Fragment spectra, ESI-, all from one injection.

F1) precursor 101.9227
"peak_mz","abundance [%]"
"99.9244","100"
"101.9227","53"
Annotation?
Reads as inorganic or metal-containing ion. A better scan would help confirm this. Estimated probability 0.78. The spectrum may be mixed. Retention 373 s. Collision energy 21.5.

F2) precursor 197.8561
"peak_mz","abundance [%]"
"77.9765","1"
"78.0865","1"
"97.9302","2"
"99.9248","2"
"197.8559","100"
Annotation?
Reads as inorganic or metal-containing ion. Estimated probability 0.65. Retention 374 s. Collision energy 21.5.

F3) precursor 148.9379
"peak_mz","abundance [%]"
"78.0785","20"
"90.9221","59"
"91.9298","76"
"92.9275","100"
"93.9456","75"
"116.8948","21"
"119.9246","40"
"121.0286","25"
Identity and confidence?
Reads as inorganic or metal-containing ion. Estimated probability 0.80. The spectrum may be mixed. Retention 374 s. Collision energy 21.5.

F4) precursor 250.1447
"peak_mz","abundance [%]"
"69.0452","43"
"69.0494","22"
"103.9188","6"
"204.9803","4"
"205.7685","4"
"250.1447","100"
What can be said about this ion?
Reads as inorganic or metal-containing ion. A better scan would help confirm this. Estimated probability 0.78. Retention 374 s. Collision energy 21.5.

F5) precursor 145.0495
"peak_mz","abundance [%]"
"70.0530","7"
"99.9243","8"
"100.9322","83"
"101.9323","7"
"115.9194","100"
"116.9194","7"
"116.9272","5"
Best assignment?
Reads as inorganic or metal-containing ion. Estimated probability 0.80. The spectrum may be mixed. Retention 375 s. Collision energy 21.5.

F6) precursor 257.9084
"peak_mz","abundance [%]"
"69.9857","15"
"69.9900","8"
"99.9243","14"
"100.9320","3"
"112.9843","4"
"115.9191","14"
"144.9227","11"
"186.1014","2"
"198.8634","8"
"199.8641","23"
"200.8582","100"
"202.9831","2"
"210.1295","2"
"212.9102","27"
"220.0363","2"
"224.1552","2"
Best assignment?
Reads as inorganic or metal-containing ion. Estimated probability 0.80. Retention 375 s. Collision energy 21.5.

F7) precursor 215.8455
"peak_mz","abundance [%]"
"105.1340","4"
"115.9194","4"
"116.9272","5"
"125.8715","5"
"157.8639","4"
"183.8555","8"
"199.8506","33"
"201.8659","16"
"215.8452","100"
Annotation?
Reads as inorganic or metal-containing ion. Estimated probability 0.80. Retention 376 s. Collision energy 21.5.

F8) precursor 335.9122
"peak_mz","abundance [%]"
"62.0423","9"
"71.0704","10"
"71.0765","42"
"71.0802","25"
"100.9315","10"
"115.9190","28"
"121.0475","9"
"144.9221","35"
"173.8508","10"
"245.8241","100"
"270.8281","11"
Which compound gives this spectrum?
Reads as inorganic or metal-containing ion. Estimated probability 0.80. Retention 376 s. Collision energy 21.5.

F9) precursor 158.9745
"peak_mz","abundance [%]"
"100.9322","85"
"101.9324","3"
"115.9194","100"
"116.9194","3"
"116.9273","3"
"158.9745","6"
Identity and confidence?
Reads as inorganic or metal-containing ion. Estimated probability 0.80. Retention 376 s. Collision energy 21.5.

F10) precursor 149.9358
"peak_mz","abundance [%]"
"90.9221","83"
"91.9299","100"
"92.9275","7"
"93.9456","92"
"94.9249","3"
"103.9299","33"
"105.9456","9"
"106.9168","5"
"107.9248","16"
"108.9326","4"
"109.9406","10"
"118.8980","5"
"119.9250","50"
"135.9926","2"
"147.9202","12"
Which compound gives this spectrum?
Reads as inorganic or metal-containing ion. Estimated probability 0.80. Retention 376 s. Collision energy 21.5.

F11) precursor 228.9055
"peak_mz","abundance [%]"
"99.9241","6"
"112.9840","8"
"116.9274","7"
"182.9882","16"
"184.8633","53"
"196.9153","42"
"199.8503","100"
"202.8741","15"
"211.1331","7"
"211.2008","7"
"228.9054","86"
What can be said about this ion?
Reads as inorganic or metal-containing ion. Estimated probability 0.80. Retention 377 s. Collision energy 21.5.

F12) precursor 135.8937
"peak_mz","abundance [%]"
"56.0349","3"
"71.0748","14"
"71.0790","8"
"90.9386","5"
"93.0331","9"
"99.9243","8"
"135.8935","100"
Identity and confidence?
Reads as inorganic or metal-containing ion. A better scan would help confirm this. Estimated probability 0.78. Retention 377 s. Collision energy 21.5.

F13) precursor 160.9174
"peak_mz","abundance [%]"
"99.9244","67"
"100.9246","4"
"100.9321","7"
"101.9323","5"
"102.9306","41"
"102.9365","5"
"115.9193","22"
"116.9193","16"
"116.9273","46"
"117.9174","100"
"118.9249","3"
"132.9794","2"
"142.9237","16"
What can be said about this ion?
Reads as inorganic or metal-containing ion. Estimated probability 0.80. The spectrum may be mixed. Retention 378 s. Collision energy 21.5.

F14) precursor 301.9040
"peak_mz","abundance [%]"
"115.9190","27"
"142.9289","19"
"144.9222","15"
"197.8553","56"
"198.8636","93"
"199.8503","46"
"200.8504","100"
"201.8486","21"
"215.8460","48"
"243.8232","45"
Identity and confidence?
Reads as inorganic or metal-containing ion. Estimated probability 0.80. Retention 378 s. Collision energy 21.5.

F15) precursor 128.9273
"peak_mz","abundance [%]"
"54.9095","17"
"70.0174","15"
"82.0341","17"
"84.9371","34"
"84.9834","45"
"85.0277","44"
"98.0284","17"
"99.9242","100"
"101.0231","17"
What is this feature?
Reads as inorganic or metal-containing ion. Estimated probability 0.80. The spectrum may be mixed. Retention 379 s. Collision energy 21.5.

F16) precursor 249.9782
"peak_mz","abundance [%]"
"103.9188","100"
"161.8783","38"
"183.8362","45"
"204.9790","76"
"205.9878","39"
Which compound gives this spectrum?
Reads as inorganic or metal-containing ion. Estimated probability 0.65. The spectrum may be mixed. Retention 379 s. Collision energy 21.5.

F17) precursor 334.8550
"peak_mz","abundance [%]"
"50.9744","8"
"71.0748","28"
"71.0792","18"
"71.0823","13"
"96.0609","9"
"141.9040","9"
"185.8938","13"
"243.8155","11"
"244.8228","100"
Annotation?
Reads as inorganic or metal-containing ion. Estimated probability 0.80. Retention 379 s. Collision energy 21.5.

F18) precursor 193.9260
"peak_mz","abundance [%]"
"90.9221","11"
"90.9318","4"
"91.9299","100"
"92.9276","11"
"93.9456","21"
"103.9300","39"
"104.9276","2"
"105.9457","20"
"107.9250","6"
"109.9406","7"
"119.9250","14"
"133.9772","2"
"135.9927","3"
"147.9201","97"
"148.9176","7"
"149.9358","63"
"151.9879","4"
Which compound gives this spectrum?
Reads as inorganic or metal-containing ion. Estimated probability 0.80. Retention 379 s. Collision energy 21.5.

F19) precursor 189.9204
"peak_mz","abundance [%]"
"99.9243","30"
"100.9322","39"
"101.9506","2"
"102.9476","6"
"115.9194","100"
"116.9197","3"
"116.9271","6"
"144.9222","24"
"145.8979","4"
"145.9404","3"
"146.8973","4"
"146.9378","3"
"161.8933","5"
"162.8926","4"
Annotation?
Reads as inorganic or metal-containing ion. Estimated probability 0.80. Retention 379 s. Collision energy 21.5.

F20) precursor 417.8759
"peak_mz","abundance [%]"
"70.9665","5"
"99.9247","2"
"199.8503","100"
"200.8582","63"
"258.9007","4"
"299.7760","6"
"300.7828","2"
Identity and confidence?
Reads as inorganic or metal-containing ion. Estimated probability 0.80. Retention 380 s. Collision energy 21.5.

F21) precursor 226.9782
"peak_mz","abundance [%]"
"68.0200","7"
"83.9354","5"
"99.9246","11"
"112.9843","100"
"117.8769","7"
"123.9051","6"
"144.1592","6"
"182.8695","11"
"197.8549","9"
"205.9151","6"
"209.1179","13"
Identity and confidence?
Reads as inorganic or metal-containing ion. Estimated probability 0.80. Retention 380 s. Collision energy 21.5.

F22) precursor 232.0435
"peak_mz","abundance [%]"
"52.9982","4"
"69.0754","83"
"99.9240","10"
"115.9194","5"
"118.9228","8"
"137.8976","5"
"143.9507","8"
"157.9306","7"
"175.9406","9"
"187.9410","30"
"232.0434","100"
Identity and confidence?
Reads as inorganic or metal-containing ion. Estimated probability 0.65. The spectrum may be mixed. Retention 380 s. Collision energy 21.5.

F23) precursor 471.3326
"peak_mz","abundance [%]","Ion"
"83.0490","11",""
"97.0644","95",""
"127.1158","10",""
"159.0652","27",""
"174.9542","9",""
"215.0923","79","C10H15O5-"
"233.1030","70","C10H17O6-"
"255.2328","83","C16H31O2-"
"269.2488","15","C17H33O2-"
"471.3333","100","C26H47O7- (precursor)"
What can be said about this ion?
The ion is C26H47O7-. Estimated probability 0.99. Retention 380 s. Collision energy 21.5.

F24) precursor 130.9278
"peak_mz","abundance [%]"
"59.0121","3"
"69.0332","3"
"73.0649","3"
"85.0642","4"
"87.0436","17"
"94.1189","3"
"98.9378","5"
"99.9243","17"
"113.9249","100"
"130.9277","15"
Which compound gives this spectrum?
Reads as inorganic or metal-containing ion. Estimated probability 0.80. Retention 381 s. Collision energy 21.5.

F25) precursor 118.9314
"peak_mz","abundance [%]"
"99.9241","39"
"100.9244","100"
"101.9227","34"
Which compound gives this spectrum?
Reads as inorganic or metal-containing ion. Estimated probability 0.80. The spectrum may be mixed. Retention 382 s. Collision energy 21.5.

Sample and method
Organism or sample type: Solanum lycopersicum
Acquired on: Thermo Q Exactive Plus Orbitrap
Study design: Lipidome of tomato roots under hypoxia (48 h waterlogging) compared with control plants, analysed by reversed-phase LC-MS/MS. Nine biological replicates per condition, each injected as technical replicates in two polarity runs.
Strain: Moneymaker
Treatment: hypoxia (48 h waterlogging)
Material: roots
Method: C30 reversed phase, negative mode
Extract: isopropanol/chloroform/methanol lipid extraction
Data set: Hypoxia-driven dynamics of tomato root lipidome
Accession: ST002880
